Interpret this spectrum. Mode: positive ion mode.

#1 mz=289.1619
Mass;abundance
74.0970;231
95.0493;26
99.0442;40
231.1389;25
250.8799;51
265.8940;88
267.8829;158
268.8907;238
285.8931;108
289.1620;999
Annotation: The ion is C12H26NaO6+. Another ion of the same compound would help confirm this. It comes off at 2.0 min.

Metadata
Source given for the study: environmental samples
Acquired on: Q Exactive HF
Preparation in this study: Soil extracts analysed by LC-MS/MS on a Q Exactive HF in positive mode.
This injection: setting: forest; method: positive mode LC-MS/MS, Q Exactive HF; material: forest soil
Data set: Tuebingen Forest Soil Meta-Metabolome
Repository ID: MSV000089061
